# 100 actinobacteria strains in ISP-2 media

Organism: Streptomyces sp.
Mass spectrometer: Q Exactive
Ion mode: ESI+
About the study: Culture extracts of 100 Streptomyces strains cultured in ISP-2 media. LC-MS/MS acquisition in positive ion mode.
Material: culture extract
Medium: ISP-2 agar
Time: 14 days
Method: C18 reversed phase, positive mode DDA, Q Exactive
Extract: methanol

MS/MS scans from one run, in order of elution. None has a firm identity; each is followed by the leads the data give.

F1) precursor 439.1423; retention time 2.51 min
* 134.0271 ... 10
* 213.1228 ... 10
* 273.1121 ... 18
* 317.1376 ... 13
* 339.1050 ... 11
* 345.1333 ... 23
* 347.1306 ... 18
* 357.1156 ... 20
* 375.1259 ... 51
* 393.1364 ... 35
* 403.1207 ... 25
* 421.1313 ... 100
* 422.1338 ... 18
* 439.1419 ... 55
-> Precursor loses H2O to 421.1313, 2 H2O to 403.1207, CH2O2 to 393.1364, CH2O2 + H2O to 375.1259. Candidate ion formulas, none certain: C19H21F2N4O6+ (score 0.13, explains 95%). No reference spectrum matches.

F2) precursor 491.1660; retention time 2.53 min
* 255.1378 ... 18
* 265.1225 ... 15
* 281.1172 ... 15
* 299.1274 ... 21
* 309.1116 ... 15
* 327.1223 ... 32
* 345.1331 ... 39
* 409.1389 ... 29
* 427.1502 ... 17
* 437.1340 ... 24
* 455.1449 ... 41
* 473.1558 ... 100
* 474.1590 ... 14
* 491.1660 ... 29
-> Ion formula probably C23H27N2O10+.
Fragment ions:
- 255.1378: C17H19O2+
- 265.1225: C18H17O2+
- 281.1172: C18H17O3+
- 299.1274: C18H19O4+
- 309.1116: C19H17O4+
- 327.1223: C19H19O5+
- 409.1389: C22H21N2O6+ (CH6O4 lost)
- 427.1502: C22H23N2O7+ (CH2O2 + H2O lost)
- 437.1340: C23H21N2O7+ (3 H2O lost)
- 455.1449: C23H23N2O8+ (2 H2O lost)
- 473.1558: C23H25N2O9+ (H2O lost)
- 491.1660: C23H27N2O10+ precursor

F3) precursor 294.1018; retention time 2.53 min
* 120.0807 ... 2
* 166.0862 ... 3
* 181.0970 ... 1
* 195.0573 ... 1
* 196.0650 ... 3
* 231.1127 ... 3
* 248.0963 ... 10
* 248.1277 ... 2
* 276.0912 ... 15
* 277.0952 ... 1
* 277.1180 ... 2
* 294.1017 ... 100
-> C12H16N5O2S+; most likely C12H15N5O2S as [M+H]+. No structure assigned.
Fragment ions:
- 120.0807: C8H10N+
- 166.0862: C9H12NO2+
- 181.0970: C9H13N2O2+
- 196.0650: C7H10N5S+ (C5H6O2 lost)
- 231.1127: C11H13N5O+•
- 248.0963: C11H14N5S+ (CH2O2 lost)
- 276.0912: C12H14N5OS+ (H2O lost)
- 294.1017: C12H16N5O2S+ precursor
Chance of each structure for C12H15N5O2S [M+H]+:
- CSc1nc(NCC=C(C)C(=O)O)c2ncn(C)c2n1 (in silico), p=0.15
- none of these, p=0.85

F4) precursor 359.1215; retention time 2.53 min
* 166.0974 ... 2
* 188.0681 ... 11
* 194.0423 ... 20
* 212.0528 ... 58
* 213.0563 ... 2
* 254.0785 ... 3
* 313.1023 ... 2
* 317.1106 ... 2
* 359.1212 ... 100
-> Ion formula probably C16H20N2NaO6+. Another ion of the same compound would help confirm this.
Fragment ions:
- 188.0681: C9H11NNaO2+
- 194.0423: C7H9NNaO4+
- 212.0528: C7H11NNaO5+
- 254.0785: C13H13NNaO3+
- 359.1212: C16H20N2NaO6+ precursor

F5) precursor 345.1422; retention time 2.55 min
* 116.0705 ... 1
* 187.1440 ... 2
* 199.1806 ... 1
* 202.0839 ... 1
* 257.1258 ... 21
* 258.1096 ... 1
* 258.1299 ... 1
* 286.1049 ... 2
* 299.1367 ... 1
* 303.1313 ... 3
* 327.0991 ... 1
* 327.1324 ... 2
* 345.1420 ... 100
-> Precursor loses C2H2O to 303.1313. Candidate ion formulas, none certain: C16H22N2NaO5+ (score 0.42, explains 91%). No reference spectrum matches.

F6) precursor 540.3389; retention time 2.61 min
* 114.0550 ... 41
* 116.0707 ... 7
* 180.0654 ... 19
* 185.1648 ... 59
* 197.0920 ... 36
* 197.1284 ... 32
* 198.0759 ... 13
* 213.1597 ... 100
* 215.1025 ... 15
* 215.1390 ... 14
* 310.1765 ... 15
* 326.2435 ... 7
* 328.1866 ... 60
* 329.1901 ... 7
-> Ion formula probably C26H46N5O7+.
Fragment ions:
- 114.0550: C5H8NO2+
- 116.0707: C5H10NO2+
- 180.0654: C9H10NO3+
- 185.1648: C10H21N2O+
- 197.0920: C9H13N2O3+
- 197.1284: C10H17N2O2+
- 198.0759: C9H12NO4+
- 213.1597: C11H21N2O2+
- 215.1025: C9H15N2O4+
- 215.1390: C10H19N2O3+
- 310.1765: C15H24N3O4+
- 326.2435: C17H32N3O3+
- 328.1866: C15H26N3O5+

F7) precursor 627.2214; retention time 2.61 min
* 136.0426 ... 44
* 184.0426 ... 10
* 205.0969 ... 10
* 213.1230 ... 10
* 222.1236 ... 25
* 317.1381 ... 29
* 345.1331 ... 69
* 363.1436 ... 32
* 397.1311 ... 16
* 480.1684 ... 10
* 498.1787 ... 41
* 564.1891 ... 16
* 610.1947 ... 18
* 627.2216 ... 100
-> Ion formula probably C28H39N2O12S+.
Fragment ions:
- 136.0426: C4H10NO2S+
- 184.0426: C8H10NO2S+
- 205.0969: C11H13N2O2+
- 213.1230: C10H17N2O3+
- 397.1311: C19H25O7S+
- 480.1684: C23H30NO8S+
- 498.1787: C23H32NO9S+
- 564.1891: C27H34NO10S+ (CH5NO2 lost)
- 610.1947: C28H36NO12S+ (NH3 lost)
- 627.2216: C28H39N2O12S+ precursor

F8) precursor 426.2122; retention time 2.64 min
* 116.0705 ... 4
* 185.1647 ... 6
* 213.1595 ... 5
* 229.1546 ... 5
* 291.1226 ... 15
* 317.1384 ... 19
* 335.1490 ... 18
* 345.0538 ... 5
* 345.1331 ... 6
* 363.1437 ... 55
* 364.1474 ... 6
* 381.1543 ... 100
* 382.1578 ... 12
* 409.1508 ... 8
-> Precursor loses C2H7N to 381.1543, C3H9NO2 to 335.1490. No formula scored well. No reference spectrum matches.

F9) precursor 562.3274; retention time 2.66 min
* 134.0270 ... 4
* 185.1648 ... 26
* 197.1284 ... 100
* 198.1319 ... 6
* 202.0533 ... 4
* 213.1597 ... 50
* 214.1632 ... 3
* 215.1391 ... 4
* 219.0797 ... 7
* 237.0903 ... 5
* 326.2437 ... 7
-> Candidate ion formulas, none certain: C33H44N3O5+ (score 0.21, explains 85%). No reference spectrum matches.

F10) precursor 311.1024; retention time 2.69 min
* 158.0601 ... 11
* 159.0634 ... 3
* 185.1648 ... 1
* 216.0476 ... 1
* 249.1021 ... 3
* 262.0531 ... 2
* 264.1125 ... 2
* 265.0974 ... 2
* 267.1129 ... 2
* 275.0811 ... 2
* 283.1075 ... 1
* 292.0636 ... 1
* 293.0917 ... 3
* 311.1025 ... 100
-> C17H15N2O4+; most likely C17H14N2O4 as [M+H]+. No structure assigned.
Fragment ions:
- 158.0601: C10H8NO+
- 249.1021: C16H13N2O+ (CH2O3 lost)
- 265.0974: C16H13N2O2+ (CH2O2 lost)
- 267.1129: C16H15N2O2+ (CO2 lost)
- 275.0811: C17H11N2O2+ (2 H2O lost)
- 283.1075: C16H15N2O3+ (CO lost)
- 293.0917: C17H13N2O3+ (H2O lost)
- 311.1025: C17H15N2O4+ precursor

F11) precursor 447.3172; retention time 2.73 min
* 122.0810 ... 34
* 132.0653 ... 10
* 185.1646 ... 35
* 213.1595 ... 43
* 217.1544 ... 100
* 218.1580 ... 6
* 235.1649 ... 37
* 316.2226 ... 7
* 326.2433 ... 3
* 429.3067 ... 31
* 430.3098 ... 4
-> Ion formula probably C21H43N4O6+. Another ion of the same compound would help confirm this.
Fragment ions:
- 122.0810: C4H12NO3+
- 132.0653: C5H10NO3+
- 185.1646: C10H21N2O+
- 213.1595: C11H21N2O2+
- 217.1544: C10H21N2O3+
- 235.1649: C10H23N2O4+
- 316.2226: C15H30N3O4+
- 429.3067: C21H41N4O5+ (H2O lost)

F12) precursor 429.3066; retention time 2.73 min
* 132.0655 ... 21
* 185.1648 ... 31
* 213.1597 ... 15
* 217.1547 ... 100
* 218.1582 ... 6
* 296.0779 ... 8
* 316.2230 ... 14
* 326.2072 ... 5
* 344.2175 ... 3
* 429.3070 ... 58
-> Ion formula probably C21H41N4O5+.
Fragment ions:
- 132.0655: C5H10NO3+
- 185.1648: C10H21N2O+
- 213.1597: C11H21N2O2+
- 217.1547: C10H21N2O3+
- 316.2230: C15H30N3O4+
- 326.2072: C16H28N3O4+
- 429.3070: C21H41N4O5+ precursor

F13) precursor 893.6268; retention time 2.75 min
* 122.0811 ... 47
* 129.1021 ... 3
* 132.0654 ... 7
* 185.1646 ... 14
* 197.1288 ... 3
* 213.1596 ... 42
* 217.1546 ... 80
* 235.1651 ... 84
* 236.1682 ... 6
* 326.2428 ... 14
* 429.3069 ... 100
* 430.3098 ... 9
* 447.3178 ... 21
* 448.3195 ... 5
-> Low-mass fragments fit 132.0654 C5H10NO3+, 122.0811 C4H12NO3+. No formula scored well. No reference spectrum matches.

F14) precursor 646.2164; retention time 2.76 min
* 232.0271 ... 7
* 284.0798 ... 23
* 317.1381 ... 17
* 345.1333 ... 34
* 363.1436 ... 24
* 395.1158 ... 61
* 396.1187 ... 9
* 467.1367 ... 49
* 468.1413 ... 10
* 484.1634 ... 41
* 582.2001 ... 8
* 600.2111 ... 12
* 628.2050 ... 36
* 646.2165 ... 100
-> Precursor loses H2O to 628.2050, CH2O2 to 600.2111, CH2O2 + H2O to 582.2001, C6H10O5 to 484.1634. No formula scored well. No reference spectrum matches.

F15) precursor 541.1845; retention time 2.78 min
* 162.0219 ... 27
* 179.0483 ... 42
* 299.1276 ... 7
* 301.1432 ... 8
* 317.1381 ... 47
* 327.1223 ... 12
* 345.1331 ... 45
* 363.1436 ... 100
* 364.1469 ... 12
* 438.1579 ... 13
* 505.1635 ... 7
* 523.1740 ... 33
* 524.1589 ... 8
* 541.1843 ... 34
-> Precursor loses H2O to 523.1740. Candidate ion formulas, none certain: C27H30ClN4O6+ (score 0.45, explains 95%); C24H33N2O10S+ (score 0.35, explains 100%); C31H26N4NaO4+ (score 0.09, explains 95%). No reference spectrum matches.

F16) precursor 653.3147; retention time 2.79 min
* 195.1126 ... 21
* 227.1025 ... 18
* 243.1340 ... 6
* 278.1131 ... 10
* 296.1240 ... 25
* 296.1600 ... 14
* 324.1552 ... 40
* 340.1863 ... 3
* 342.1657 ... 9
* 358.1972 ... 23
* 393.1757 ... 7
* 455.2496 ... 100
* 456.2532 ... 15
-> C29H45N6O11+; most likely C29H44N6O11 as [M+H]+. No structure assigned.
Fragment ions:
- 195.1126: C10H15N2O2+
- 227.1025: C10H15N2O4+
- 278.1131: C13H16N3O4+
- 296.1240: C13H18N3O5+
- 296.1600: C14H22N3O4+
- 324.1552: C15H22N3O5+
- 342.1657: C15H24N3O6+
- 358.1972: C16H28N3O6+

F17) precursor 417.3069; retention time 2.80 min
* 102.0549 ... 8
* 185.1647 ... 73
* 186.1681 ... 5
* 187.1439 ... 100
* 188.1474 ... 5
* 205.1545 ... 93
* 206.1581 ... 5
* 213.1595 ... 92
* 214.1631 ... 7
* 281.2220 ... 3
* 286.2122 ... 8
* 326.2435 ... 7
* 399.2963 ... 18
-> Ion formula probably C20H41N4O5+.
Fragment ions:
- 102.0549: C4H8NO2+
- 185.1647: C10H21N2O+
- 187.1439: C9H19N2O2+
- 205.1545: C9H21N2O3+
- 213.1595: C11H21N2O2+
- 286.2122: C14H28N3O3+
- 326.2435: C17H32N3O3+ (C3H9NO2 lost)
- 399.2963: C20H39N4O4+ (H2O lost)

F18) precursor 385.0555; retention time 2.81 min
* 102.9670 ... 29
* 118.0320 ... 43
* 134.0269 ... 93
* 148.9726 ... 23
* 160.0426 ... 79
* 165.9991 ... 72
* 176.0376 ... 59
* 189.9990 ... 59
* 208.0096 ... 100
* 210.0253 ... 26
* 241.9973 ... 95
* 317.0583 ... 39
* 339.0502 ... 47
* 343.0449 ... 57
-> Precursor loses C2H2O to 343.0449, CH2O2 to 339.0502. No formula scored well. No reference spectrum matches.

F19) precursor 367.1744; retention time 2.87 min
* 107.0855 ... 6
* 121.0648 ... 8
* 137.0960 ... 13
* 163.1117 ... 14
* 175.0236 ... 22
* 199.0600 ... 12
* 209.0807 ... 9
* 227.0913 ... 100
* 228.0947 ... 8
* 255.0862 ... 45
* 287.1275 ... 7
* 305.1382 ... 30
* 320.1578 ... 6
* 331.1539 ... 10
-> Ion formula probably C19H27O7+.
Fragment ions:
- 107.0855: C8H11+
- 121.0648: C8H9O+
- 137.0960: C9H13O+
- 163.1117: C11H15O+
- 175.0236: C6H7O6+
- 199.0600: C9H11O5+
- 209.0807: C11H13O4+
- 227.0913: C11H15O5+
- 255.0862: C12H15O6+
- 287.1275: C17H19O4+ (C2H8O3 lost)
- 305.1382: C17H21O5+ (C2H6O2 lost)
- 331.1539: C19H23O5+ (2 H2O lost)

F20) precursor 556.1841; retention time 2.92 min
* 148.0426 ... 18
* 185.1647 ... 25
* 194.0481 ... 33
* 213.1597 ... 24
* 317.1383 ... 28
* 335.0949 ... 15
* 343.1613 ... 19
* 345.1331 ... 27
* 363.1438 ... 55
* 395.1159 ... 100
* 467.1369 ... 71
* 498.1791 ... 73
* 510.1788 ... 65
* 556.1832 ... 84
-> Precursor loses CH2O2 to 510.1788. No formula scored well. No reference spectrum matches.

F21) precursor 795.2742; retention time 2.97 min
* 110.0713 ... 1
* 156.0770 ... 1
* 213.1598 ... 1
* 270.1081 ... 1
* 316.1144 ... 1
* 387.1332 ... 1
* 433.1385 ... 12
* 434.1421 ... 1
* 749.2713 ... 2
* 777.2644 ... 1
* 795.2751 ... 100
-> Precursor loses CH2O2 to 749.2713. Low-mass fragments fit 110.0713 C5H8N3+. No formula scored well. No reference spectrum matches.

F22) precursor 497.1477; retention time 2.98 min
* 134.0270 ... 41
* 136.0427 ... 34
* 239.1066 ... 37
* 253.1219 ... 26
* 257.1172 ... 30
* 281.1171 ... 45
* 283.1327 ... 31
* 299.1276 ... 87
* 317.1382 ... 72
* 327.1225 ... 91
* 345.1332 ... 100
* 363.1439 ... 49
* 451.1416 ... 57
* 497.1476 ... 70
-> Precursor loses CH2O2 to 451.1416. No formula scored well. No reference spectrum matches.

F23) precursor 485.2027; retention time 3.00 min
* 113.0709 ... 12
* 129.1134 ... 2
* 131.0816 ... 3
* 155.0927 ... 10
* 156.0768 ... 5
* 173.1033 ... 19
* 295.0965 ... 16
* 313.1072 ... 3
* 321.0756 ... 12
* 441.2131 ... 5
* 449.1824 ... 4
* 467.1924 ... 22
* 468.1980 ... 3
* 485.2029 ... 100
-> Ion formula probably C24H29N4O7+. A better scan would help confirm this.
Fragment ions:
- 113.0709: C5H9N2O+
- 129.1134: C5H13N4+
- 131.0816: C5H11N2O2+
- 155.0927: C6H11N4O+
- 156.0768: C6H10N3O2+
- 173.1033: C6H13N4O2+
- 295.0965: C18H15O4+
- 313.1072: C18H17O5+
- 321.0756: C19H13O5+
- 441.2131: C23H29N4O5+ (CO2 lost)
- 449.1824: C24H25N4O5+ (2 H2O lost)
- 467.1924: C24H27N4O6+ (H2O lost)
- 485.2029: C24H29N4O7+ precursor

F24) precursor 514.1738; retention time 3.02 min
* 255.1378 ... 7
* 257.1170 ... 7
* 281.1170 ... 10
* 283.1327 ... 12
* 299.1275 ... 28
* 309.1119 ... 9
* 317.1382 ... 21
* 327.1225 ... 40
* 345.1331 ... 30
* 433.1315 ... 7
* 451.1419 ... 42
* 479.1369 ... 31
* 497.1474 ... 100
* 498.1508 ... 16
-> Ion formula probably C26H29ClN3O6+.
Fragment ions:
- 255.1378: C17H19O2+
- 257.1170: C16H17O3+
- 281.1170: C18H17O3+
- 283.1327: C18H19O3+
- 299.1275: C18H19O4+
- 309.1119: C19H17O4+
- 327.1225: C19H19O5+
- 433.1315: C25H22ClN2O3+ (CH7NO3 lost)
- 451.1419: C25H24ClN2O4+ (CH5NO2 lost)
- 479.1369: C26H24ClN2O5+ (H2O + NH3 lost)
- 497.1474: C26H26ClN2O6+ (NH3 lost)

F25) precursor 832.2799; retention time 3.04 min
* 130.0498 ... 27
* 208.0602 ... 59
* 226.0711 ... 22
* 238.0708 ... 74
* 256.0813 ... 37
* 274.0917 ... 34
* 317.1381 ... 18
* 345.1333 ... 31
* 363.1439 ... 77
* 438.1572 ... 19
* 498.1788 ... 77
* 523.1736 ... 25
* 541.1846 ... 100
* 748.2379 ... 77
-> Low-mass fragments fit 130.0498 C5H8NO3+. No formula scored well. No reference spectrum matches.

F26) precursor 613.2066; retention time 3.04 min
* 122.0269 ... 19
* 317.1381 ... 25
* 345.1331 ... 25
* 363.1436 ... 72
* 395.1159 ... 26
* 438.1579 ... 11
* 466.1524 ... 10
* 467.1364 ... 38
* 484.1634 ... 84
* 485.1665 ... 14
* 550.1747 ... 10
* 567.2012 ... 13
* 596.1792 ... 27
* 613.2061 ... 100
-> Precursor loses NH3 to 596.1792, CH2O2 to 567.2012, C5H7NO3 to 484.1634. No formula scored well. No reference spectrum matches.

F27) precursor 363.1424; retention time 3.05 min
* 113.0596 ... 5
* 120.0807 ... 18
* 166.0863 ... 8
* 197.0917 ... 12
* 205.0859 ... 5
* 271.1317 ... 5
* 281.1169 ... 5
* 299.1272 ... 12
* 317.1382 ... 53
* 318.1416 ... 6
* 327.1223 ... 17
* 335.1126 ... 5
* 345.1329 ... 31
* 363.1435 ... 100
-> Precursor loses 2 H2O to 327.1223, CH2O2 + H2O to 299.1272. Low-mass fragments fit 120.0807 C8H10N+. Commonly read as 120.0807 (phenylalanine immonium), though other structures fit. Candidate ion formulas, none certain: C18H20N4NaO3+ (score 0.17, explains 92%). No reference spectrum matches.

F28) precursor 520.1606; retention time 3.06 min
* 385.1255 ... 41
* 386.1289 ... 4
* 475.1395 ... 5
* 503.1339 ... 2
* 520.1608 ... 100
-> C23H31NNaO9S+; most likely C23H31NO9S as [M+Na]+. No structure assigned. Another ion of the same compound would help confirm this.
Fragment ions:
- 385.1255: C19H22NaO7+
- 475.1395: C22H28NaO8S+ (CH3NO lost)
- 520.1608: C23H31NNaO9S+ precursor

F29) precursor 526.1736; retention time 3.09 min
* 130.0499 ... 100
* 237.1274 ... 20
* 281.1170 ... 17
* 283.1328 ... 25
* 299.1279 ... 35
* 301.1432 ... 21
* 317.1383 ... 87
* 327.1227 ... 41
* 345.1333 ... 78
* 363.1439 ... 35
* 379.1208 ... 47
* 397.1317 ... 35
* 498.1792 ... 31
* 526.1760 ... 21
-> Precursor loses CO to 498.1792, C5H7NO3 to 397.1317. Low-mass fragments fit 130.0499 C5H8NO3+. Candidate ion formulas, none certain: C24H32NO10S+ (score 0.31, explains 100%). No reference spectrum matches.
